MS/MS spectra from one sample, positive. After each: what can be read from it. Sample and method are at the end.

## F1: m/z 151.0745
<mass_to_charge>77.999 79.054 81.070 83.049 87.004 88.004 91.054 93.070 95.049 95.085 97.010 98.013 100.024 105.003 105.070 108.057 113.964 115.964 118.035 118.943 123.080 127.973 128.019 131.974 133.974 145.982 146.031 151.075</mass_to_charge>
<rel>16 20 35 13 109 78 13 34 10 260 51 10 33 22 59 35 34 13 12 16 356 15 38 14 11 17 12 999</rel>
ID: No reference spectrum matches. No formula scored well. Precursor loses CO to 123.080, CH2O2 to 105.070. By mass alone: 123.080 C8H11O+, 105.070 C8H9+, 95.085 C7H11+, 93.070 C7H9+, 81.070 C6H9+, 79.054 C6H7+. Eluted at 580 s.

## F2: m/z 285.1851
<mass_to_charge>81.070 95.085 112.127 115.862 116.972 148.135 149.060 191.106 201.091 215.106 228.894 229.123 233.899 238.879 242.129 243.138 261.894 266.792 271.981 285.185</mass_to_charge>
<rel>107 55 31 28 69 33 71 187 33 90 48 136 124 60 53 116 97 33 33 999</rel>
<assignment>"C6H9+" "C7H11+ (loss of C12H14O2)" "" "" "" "" "C9H9O2+ (loss of C10H16)" "C12H15O2+ (loss of C7H10)" "C13H13O2+ (loss of C6H12)" "C14H15O2+ (loss of C5H10)" "" "C15H17O2+ (loss of C4H8)" "" "" "C16H18O2+•" "C16H19O2+ (loss of C3H6)" "" "" "" "C19H25O2+ precursor"</assignment>
ID: Tentative composition C19H25O2+. Eluted at 583 s.
Candidates for C19H24O2 [M+H]+, with the chance of each: 8% C=CC1(C)CCCC2(C)c3cc(O)c(C)cc3C(=O)CC12 | 5% CC1C2C(=O)c3ccc(O)cc3C1(C)CCC2CC1CC1 | 87% not listed

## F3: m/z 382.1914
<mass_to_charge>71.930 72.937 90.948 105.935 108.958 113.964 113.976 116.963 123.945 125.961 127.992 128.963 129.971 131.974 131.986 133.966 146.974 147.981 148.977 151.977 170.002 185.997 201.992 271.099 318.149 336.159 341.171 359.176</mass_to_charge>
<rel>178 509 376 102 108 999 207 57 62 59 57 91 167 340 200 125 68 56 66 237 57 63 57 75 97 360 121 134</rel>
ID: Likely iron adduct ion: FeC18H34N2O3+. Eluted at 584 s.

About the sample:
The study covers: Homo sapiens, Solanum lycopersicum
MS platform: Q Exactive
Group: mixture percent fecal 1_fecal 2_tomato_serum: 0_50_0_50
Extract: 70/30 methanol/water, SPE
Material: mixture of extracts
Method: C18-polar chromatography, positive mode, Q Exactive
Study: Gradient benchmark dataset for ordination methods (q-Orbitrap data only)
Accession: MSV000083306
